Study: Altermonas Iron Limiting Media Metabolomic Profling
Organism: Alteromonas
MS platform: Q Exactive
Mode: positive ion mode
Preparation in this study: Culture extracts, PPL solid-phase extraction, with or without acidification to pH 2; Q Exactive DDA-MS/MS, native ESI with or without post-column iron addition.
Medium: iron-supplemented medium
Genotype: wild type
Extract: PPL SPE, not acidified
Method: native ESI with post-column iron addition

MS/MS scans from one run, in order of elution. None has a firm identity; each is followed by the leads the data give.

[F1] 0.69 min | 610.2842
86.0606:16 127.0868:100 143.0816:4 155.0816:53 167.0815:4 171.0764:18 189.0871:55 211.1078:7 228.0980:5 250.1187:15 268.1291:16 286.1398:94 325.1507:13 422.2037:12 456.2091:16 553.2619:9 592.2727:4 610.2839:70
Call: [M+H]+ of C26H39N7O10; a weak lead is NCC(=O)N1CCCC1C(=O)N1CC(O)CC1C(=O)NCC(=O)N1CCCC1C(=O)N1CC(O)CC1C(=O)NCC(=O)O or something close to it. Confidence 0.62.
Peaks:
86.0606 = C4H8NO+
127.0868 = C6H11N2O+
155.0816 = C7H11N2O2+
171.0764 = C7H11N2O3+
189.0871 = C7H13N2O4+
211.1078 = C10H15N2O3+
228.0980 = C9H14N3O4+
250.1187 = C12H16N3O3+
268.1291 = C12H18N3O4+
286.1398 = C12H20N3O5+
456.2091 = C19H30N5O8+
553.2619 = C24H37N6O9+ loss of C2H3NO
610.2839 = precursor
Ranked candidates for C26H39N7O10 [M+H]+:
NCC(=O)N1CCCC1C(=O)N1CC(O)CC1C(=O)NCC(=O)N1CCCC1C(=O)N1CC(O)CC1C(=O)NCC(=O)O (62%)
not listed (38%)

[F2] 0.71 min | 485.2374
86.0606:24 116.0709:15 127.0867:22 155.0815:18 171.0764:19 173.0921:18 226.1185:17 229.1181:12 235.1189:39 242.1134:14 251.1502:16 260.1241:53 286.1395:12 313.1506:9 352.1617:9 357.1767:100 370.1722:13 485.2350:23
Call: Likely formula C20H32N6O8 ([M+H]+, ion C20H33N6O8+). Class: Polypeptides. Confidence 0.81.
Peaks:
86.0606 = C4H8NO+
116.0709 = C5H10NO2+
127.0867 = C6H11N2O+
155.0815 = C7H11N2O2+
171.0764 = C7H11N2O3+
173.0921 = C7H13N2O3+
226.1185 = C10H16N3O3+
229.1181 = C10H17N2O4+
242.1134 = C10H16N3O4+
260.1241 = C10H18N3O5+
286.1395 = C12H20N3O5+
313.1506 = C13H21N4O5+
352.1617 = C15H22N5O5+
357.1767 = C15H25N4O6+
370.1722 = C15H24N5O6+
485.2350 = precursor

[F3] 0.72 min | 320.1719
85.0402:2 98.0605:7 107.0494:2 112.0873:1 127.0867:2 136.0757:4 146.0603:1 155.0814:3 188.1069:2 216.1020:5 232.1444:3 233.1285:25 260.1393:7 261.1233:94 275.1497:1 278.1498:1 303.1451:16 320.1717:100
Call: [M+H]+ of C15H21N5O3; probably N=C(N)NCCCC1NC(=O)C(Cc2ccc(O)cc2)NC1=O or a near isomer. Class: Carboxylic acids and derivatives. Confidence 0.72.
Peaks:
98.0605 = C5H8NO+
216.1020 = C13H14NO2+
233.1285 = C13H17N2O2+ loss of C2H5N3O
260.1393 = C14H18N3O2+ loss of CH4N2O
261.1233 = C14H17N2O3+ loss of CH5N3
303.1451 = C15H19N4O3+ loss of NH3
320.1717 = precursor
Ranked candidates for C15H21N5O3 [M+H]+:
N=C(N)NCCCC1NC(=O)C(Cc2ccc(O)cc2)NC1=O (72%)
not listed (28%)

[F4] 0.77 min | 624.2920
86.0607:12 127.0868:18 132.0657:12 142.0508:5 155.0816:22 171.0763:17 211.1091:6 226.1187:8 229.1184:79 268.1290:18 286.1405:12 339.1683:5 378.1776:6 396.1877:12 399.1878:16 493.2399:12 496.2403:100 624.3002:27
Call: By mass alone: 171.0763 C7H11N2O3+, 155.0816 C7H11N2O2+, 132.0657 C5H10NO3+, 127.0868 C6H11N2O+, 86.0607 C4H8NO+.

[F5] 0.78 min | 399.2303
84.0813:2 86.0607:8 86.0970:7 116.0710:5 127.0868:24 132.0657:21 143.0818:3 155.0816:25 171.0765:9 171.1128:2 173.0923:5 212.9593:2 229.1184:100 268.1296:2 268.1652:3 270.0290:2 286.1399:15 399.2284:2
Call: By mass alone: 173.0923 C7H13N2O3+, 171.0765 C7H11N2O3+, 155.0816 C7H11N2O2+, 132.0657 C5H10NO3+, 127.0868 C6H11N2O+, 116.0710 C5H10NO2+, 86.0970 C5H12N+, 86.0607 C4H8NO+. Ranked ion formulas (unconfirmed): C20H35N2O4S+ (score 0.09, explains 89%).

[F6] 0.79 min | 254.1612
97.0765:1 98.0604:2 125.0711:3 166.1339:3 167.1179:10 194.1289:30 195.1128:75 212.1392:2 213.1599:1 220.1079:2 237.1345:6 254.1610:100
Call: [M+H]+ of C11H19N5O2; a weak lead is Verpacamide A, NC(N)=NCCCC1NC(=O)C2CCCN2C1=O or something close to it. Class: Carboxylic acids and derivatives. Confidence 0.60.
Peaks:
125.0711 = C6H9N2O+
166.1339 = C9H16N3+ loss of C2H4N2O2
167.1179 = C9H15N2O+ loss of C2H5N3O
194.1289 = C10H16N3O+ loss of CH4N2O
195.1128 = C10H15N2O2+ loss of CH5N3
237.1345 = C11H17N4O2+ loss of NH3
254.1610 = precursor
Ranked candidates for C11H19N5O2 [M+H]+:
Verpacamide A, NC(N)=NCCCC1NC(=O)C2CCCN2C1=O (60%)
not listed (40%)

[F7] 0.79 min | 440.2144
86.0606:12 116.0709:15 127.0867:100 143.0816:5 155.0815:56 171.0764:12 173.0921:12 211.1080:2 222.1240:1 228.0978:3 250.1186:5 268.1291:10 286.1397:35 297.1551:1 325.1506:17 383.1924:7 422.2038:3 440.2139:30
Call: [M+H]+ of C19H29N5O7; probably NCC(=O)N1CCCC1C(=O)N1CC(O)CC1C(=O)NCC(=O)N1CCCC1C(=O)O or a near isomer. Confidence 0.72.
Peaks:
86.0606 = C4H8NO+
116.0709 = C5H10NO2+
127.0867 = C6H11N2O+
143.0816 = C6H11N2O2+
155.0815 = C7H11N2O2+
171.0764 = C7H11N2O3+
173.0921 = C7H13N2O3+
250.1186 = C12H16N3O3+
268.1291 = C12H18N3O4+
286.1397 = C12H20N3O5+
325.1506 = C14H21N4O5+
383.1924 = C17H27N4O6+ loss of C2H3NO
440.2139 = precursor
Ranked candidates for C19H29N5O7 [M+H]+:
NCC(=O)N1CCCC1C(=O)N1CC(O)CC1C(=O)NCC(=O)N1CCCC1C(=O)O (72%)
not listed (28%)

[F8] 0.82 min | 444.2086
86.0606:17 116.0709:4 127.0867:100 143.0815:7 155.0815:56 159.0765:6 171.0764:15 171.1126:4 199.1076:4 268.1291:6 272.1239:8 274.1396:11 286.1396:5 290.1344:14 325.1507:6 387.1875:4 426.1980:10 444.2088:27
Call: Likely formula C18H29N5O8 ([M+H]+, ion C18H30N5O8+). Confidence 0.78.
Peaks:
86.0606 = C4H8NO+
127.0867 = C6H11N2O+
143.0815 = C6H11N2O2+
155.0815 = C7H11N2O2+
159.0765 = C6H11N2O3+
171.0764 = C7H11N2O3+
199.1076 = C9H15N2O3+
268.1291 = C12H18N3O4+
272.1239 = C11H18N3O5+
274.1396 = C11H20N3O5+
286.1396 = C12H20N3O5+
290.1344 = C11H20N3O6+
325.1507 = C14H21N4O5+
426.1980 = C18H28N5O7+ loss of H2O
444.2088 = precursor

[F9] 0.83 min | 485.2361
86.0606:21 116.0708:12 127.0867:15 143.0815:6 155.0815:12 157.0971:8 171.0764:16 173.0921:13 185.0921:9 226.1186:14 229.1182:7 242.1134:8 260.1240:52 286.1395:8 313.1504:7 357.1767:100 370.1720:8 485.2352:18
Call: Likely formula C20H32N6O8 ([M+H]+, ion C20H33N6O8+). Class: Polypeptides. Confidence 0.81.
Peaks:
86.0606 = C4H8NO+
116.0708 = C5H10NO2+
127.0867 = C6H11N2O+
143.0815 = C6H11N2O2+
155.0815 = C7H11N2O2+
157.0971 = C7H13N2O2+
171.0764 = C7H11N2O3+
173.0921 = C7H13N2O3+
185.0921 = C8H13N2O3+
226.1186 = C10H16N3O3+
229.1182 = C10H17N2O4+
242.1134 = C10H16N3O4+
260.1240 = C10H18N3O5+
286.1395 = C12H20N3O5+
313.1504 = C13H21N4O5+
357.1767 = C15H25N4O6+
370.1720 = C15H24N5O6+
485.2352 = precursor

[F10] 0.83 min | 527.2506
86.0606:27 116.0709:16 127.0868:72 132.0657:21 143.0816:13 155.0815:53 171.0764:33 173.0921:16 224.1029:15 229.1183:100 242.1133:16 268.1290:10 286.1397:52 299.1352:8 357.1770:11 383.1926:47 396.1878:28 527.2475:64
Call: By mass alone: 173.0921 C7H13N2O3+, 171.0764 C7H11N2O3+, 143.0816 C6H11N2O2+, 132.0657 C5H10NO3+, 127.0868 C6H11N2O+, 116.0709 C5H10NO2+, 86.0606 C4H8NO+. Ranked ion formulas (unconfirmed): C27H35N4O7+ (score 0.09, explains 97%).

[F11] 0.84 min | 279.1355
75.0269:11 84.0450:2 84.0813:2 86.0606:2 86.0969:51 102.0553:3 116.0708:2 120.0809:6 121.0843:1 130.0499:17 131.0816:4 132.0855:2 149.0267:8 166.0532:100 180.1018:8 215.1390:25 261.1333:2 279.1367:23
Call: By mass alone: 130.0499 C5H8NO3+, 120.0809 C8H10N+, 86.0969 C5H12N+. Possible markers: 86.0969 (leucine or isoleucine immonium). Ranked ion formulas (unconfirmed): C14H19N2O4+ (score 0.19, explains 84%).

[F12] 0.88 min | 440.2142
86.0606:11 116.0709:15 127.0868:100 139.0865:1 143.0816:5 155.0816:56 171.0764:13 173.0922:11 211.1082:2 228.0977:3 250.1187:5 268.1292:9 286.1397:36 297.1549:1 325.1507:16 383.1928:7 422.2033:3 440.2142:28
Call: [M+H]+ of C19H29N5O7; probably NCC(=O)N1CCCC1C(=O)N1CC(O)CC1C(=O)NCC(=O)N1CCCC1C(=O)O or a near isomer. Confidence 0.72.
Peaks:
86.0606 = C4H8NO+
116.0709 = C5H10NO2+
127.0868 = C6H11N2O+
143.0816 = C6H11N2O2+
155.0816 = C7H11N2O2+
171.0764 = C7H11N2O3+
173.0922 = C7H13N2O3+
250.1187 = C12H16N3O3+
268.1292 = C12H18N3O4+
286.1397 = C12H20N3O5+
325.1507 = C14H21N4O5+
383.1928 = C17H27N4O6+ loss of C2H3NO
440.2142 = precursor
Ranked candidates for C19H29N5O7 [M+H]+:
NCC(=O)N1CCCC1C(=O)N1CC(O)CC1C(=O)NCC(=O)N1CCCC1C(=O)O (72%)
not listed (28%)

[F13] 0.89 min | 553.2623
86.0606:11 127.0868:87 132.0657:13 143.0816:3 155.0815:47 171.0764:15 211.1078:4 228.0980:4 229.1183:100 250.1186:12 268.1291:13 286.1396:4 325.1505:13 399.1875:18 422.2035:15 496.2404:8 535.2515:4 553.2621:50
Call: [M+H]+ of C24H36N6O9; a weak lead is NCC(=O)N1CCCC1C(=O)N1CC(O)CC1C(=O)NCC(=O)N1CCCC1C(=O)N1CC(O)CC1C(=O)O or something close to it. Class: Carboxylic acids and derivatives. Confidence 0.55.
Peaks:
86.0606 = C4H8NO+
127.0868 = C6H11N2O+
132.0657 = C5H10NO3+
155.0815 = C7H11N2O2+
171.0764 = C7H11N2O3+
229.1183 = C10H17N2O4+
250.1186 = C12H16N3O3+
268.1291 = C12H18N3O4+
286.1396 = C12H20N3O5+
399.1875 = C17H27N4O7+
422.2035 = C19H28N5O6+
496.2404 = C22H34N5O8+ loss of C2H3NO
553.2621 = precursor
Ranked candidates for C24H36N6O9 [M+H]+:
NCC(=O)N1CCCC1C(=O)N1CC(O)CC1C(=O)NCC(=O)N1CCCC1C(=O)N1CC(O)CC1C(=O)O (55%)
not listed (45%)

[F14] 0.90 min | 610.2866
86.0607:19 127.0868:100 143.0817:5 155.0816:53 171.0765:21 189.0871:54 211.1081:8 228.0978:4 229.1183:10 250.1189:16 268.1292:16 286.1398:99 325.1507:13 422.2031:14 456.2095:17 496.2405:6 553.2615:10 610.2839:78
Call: [M+H]+ of C26H39N7O10; a weak lead is NCC(=O)N1CCCC1C(=O)N1CC(O)CC1C(=O)NCC(=O)N1CCCC1C(=O)N1CC(O)CC1C(=O)NCC(=O)O or something close to it. Confidence 0.62.
Peaks:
86.0607 = C4H8NO+
127.0868 = C6H11N2O+
143.0817 = C6H11N2O2+
155.0816 = C7H11N2O2+
171.0765 = C7H11N2O3+
189.0871 = C7H13N2O4+
211.1081 = C10H15N2O3+
228.0978 = C9H14N3O4+
229.1183 = C10H17N2O4+
250.1189 = C12H16N3O3+
268.1292 = C12H18N3O4+
286.1398 = C12H20N3O5+
456.2095 = C19H30N5O8+
496.2405 = C22H34N5O8+
553.2615 = C24H37N6O9+ loss of C2H3NO
610.2839 = precursor
Ranked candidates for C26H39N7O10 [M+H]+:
NCC(=O)N1CCCC1C(=O)N1CC(O)CC1C(=O)NCC(=O)N1CCCC1C(=O)N1CC(O)CC1C(=O)NCC(=O)O (62%)
not listed (38%)

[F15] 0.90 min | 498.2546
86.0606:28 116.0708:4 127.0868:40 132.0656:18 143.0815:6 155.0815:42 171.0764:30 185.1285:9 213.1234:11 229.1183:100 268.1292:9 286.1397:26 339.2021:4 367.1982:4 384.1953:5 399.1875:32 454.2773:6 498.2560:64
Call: Likely formula C22H35N5O8 ([M+H]+, ion C22H36N5O8+). A better scan would help confirm this. Confidence 0.78.
Peaks:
86.0606 = C4H8NO+
116.0708 = C5H10NO2+
127.0868 = C6H11N2O+
132.0656 = C5H10NO3+
143.0815 = C6H11N2O2+
155.0815 = C7H11N2O2+
171.0764 = C7H11N2O3+
185.1285 = C9H17N2O2+
213.1234 = C10H17N2O3+
229.1183 = C10H17N2O4+
268.1292 = C12H18N3O4+
286.1397 = C12H20N3O5+
399.1875 = C17H27N4O7+ loss of C5H9NO
498.2560 = precursor

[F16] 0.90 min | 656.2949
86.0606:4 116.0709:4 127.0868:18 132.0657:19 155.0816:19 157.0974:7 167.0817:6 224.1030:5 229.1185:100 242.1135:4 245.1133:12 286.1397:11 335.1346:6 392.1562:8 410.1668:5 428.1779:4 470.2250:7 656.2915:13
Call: By mass alone: 167.0817 C8H11N2O2+, 157.0974 C7H13N2O2+, 155.0816 C7H11N2O2+, 132.0657 C5H10NO3+, 127.0868 C6H11N2O+.

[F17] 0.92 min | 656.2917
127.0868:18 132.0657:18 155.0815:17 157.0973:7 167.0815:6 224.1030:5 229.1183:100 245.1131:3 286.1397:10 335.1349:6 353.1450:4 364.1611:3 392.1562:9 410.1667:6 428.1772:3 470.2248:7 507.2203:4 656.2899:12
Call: Likely formula C27H41N7O12 ([M+H]+, ion C27H42N7O12+). Confidence 0.79.
Peaks:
127.0868 = C6H11N2O+
132.0657 = C5H10NO3+
155.0815 = C7H11N2O2+
157.0973 = C7H13N2O2+
167.0815 = C8H11N2O2+
224.1030 = C10H14N3O3+
229.1183 = C10H17N2O4+
286.1397 = C12H20N3O5+
656.2899 = precursor
Ranked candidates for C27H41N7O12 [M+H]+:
NC(CCC(=O)O)C(=O)NCC(=O)N1CCCC1C(=O)NC(CO)C(=O)NCC(=O)N1CCCC1C(=O)N1CC(O)CC1C(=O)O (in silico) (11%)
not listed (89%)

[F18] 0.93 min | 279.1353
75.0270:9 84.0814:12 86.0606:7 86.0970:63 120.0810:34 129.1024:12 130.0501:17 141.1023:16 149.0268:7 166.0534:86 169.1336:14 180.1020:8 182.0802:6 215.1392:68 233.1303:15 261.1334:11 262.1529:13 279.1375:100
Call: Precursor loses CH2O2 to 233.1303. By mass alone: 141.1023 C7H13N2O+, 130.0501 C5H8NO3+, 129.1024 C6H13N2O+, 120.0810 C8H10N+, 86.0970 C5H12N+, 86.0606 C4H8NO+, 84.0814 C5H10N+. Possible markers: 120.0810 (phenylalanine immonium), 86.0970 (leucine or isoleucine immonium). Ranked ion formulas (unconfirmed): C14H19N2O4+ (score 0.32, explains 77%).

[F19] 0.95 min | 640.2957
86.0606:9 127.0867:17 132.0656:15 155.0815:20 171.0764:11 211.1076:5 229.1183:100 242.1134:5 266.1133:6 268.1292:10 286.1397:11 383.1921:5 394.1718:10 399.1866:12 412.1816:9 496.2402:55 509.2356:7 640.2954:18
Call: Likely formula C27H41N7O11 ([M+H]+, ion C27H42N7O11+). Confidence 0.89.
Peaks:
86.0606 = C4H8NO+
127.0867 = C6H11N2O+
132.0656 = C5H10NO3+
155.0815 = C7H11N2O2+
171.0764 = C7H11N2O3+
211.1076 = C10H15N2O3+
229.1183 = C10H17N2O4+
242.1134 = C10H16N3O4+
266.1133 = C12H16N3O4+
268.1292 = C12H18N3O4+
286.1397 = C12H20N3O5+
496.2402 = C22H34N5O8+
509.2356 = C22H33N6O8+
640.2954 = precursor

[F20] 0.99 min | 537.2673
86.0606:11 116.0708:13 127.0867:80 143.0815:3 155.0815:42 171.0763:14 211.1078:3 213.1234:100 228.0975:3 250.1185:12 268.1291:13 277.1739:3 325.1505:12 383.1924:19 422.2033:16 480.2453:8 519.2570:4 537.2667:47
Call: Likely formula C24H36N6O8 ([M+H]+, ion C24H37N6O8+). Class: Carboxylic acids and derivatives. Confidence 1.00.
Peaks:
86.0606 = C4H8NO+
116.0708 = C5H10NO2+
127.0867 = C6H11N2O+
155.0815 = C7H11N2O2+
171.0763 = C7H11N2O3+
213.1234 = C10H17N2O3+
250.1185 = C12H16N3O3+
268.1291 = C12H18N3O4+
325.1505 = C14H21N4O5+
383.1924 = C17H27N4O6+
422.2033 = C19H28N5O6+
480.2453 = C22H34N5O7+ loss of C2H3NO
537.2667 = precursor
Ranked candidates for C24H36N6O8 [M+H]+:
NCC(=O)N1CCCC1C(=O)N1CC(O)CC1C(=O)NCC(=O)N1CCCC1C(=O)N1CC(O)CC1C=O (30%)
not listed (70%)

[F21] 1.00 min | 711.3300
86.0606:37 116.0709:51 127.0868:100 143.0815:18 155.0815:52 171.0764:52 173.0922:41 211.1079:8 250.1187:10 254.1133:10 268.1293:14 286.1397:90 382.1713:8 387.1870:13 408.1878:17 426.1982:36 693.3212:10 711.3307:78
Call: Best ion formula, uncertain: C30H47N8O12+. Confidence 0.51.
Peaks:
86.0606 = C4H8NO+
116.0709 = C5H10NO2+
127.0868 = C6H11N2O+
143.0815 = C6H11N2O2+
155.0815 = C7H11N2O2+
171.0764 = C7H11N2O3+
173.0922 = C7H13N2O3+
211.1079 = C10H15N2O3+
250.1187 = C12H16N3O3+
254.1133 = C11H16N3O4+
268.1293 = C12H18N3O4+
286.1397 = C12H20N3O5+
693.3212 = C30H45N8O11+ loss of H2O
711.3307 = precursor
Ranked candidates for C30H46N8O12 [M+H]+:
CC(O)C(NC(=O)CNC(=O)C1CC(O)CN1C(=O)C1CCCN1C(=O)CN)C(=O)N1CC(O)CC1C(=O)NCC(=O)N1CCCC1C(=O)O (in silico) (10%)
not listed (90%)

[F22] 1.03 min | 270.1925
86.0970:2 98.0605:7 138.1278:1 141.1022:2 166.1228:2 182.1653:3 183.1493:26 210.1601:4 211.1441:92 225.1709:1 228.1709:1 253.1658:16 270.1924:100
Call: [M+H]+ of C12H23N5O2; a weak lead is cyclo(L-Leu-Arg), CC(C)CC1NC(=O)C(CCCNC(=N)N)NC1=O or something close to it. Class: Carboxylic acids and derivatives. Confidence 0.51.
Peaks:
98.0605 = C5H8NO+
183.1493 = C10H19N2O+ loss of C2H5N3O
210.1601 = C11H20N3O+ loss of CH4N2O
211.1441 = C11H19N2O2+ loss of CH5N3
253.1658 = C12H21N4O2+ loss of NH3
270.1924 = precursor
Ranked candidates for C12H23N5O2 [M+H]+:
cyclo(L-Leu-Arg), CC(C)CC1NC(=O)C(CCCNC(=N)N)NC1=O (36%)
CCC(C)C1NC(=O)C(CCCNC(=N)N)NC1=O (in silico) (8%)
not listed (56%)

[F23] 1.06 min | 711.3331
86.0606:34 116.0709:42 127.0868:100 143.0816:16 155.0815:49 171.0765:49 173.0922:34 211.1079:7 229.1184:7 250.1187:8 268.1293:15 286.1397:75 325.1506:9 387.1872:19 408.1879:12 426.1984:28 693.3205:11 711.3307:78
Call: Best ion formula, uncertain: C30H47N8O12+. Confidence 0.51.
Peaks:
86.0606 = C4H8NO+
116.0709 = C5H10NO2+
127.0868 = C6H11N2O+
143.0816 = C6H11N2O2+
155.0815 = C7H11N2O2+
171.0765 = C7H11N2O3+
173.0922 = C7H13N2O3+
211.1079 = C10H15N2O3+
229.1184 = C10H17N2O4+
250.1187 = C12H16N3O3+
268.1293 = C12H18N3O4+
286.1397 = C12H20N3O5+
693.3205 = C30H45N8O11+ loss of H2O
711.3307 = precursor
Ranked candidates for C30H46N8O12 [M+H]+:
CC(O)C(NC(=O)CNC(=O)C1CC(O)CN1C(=O)C1CCCN1C(=O)CN)C(=O)N1CC(O)CC1C(=O)NCC(=O)N1CCCC1C(=O)O (in silico) (10%)
not listed (90%)

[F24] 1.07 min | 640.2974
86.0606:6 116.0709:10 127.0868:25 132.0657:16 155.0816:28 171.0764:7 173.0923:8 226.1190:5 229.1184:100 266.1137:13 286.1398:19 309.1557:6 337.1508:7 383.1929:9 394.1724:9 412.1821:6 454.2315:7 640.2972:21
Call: Likely formula C27H41N7O11 ([M+H]+, ion C27H42N7O11+). Confidence 0.86.
Peaks:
86.0606 = C4H8NO+
116.0709 = C5H10NO2+
127.0868 = C6H11N2O+
132.0657 = C5H10NO3+
155.0816 = C7H11N2O2+
171.0764 = C7H11N2O3+
173.0923 = C7H13N2O3+
226.1190 = C10H16N3O3+
229.1184 = C10H17N2O4+
266.1137 = C12H16N3O4+
286.1398 = C12H20N3O5+
640.2972 = precursor

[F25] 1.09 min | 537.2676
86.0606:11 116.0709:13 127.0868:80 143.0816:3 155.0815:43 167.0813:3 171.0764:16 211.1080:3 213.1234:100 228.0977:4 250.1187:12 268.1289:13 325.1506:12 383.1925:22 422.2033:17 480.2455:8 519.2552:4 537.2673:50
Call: Likely formula C24H36N6O8 ([M+H]+, ion C24H37N6O8+). Class: Carboxylic acids and derivatives. Confidence 1.00.
Peaks:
86.0606 = C4H8NO+
116.0709 = C5H10NO2+
127.0868 = C6H11N2O+
155.0815 = C7H11N2O2+
171.0764 = C7H11N2O3+
213.1234 = C10H17N2O3+
250.1187 = C12H16N3O3+
268.1289 = C12H18N3O4+
325.1506 = C14H21N4O5+
383.1925 = C17H27N4O6+
422.2033 = C19H28N5O6+
480.2455 = C22H34N5O7+ loss of C2H3NO
519.2552 = C24H35N6O7+ loss of H2O
537.2673 = precursor
Ranked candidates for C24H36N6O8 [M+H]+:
NCC(=O)N1CCCC1C(=O)N1CC(O)CC1C(=O)NCC(=O)N1CCCC1C(=O)N1CC(O)CC1C=O (30%)
not listed (70%)
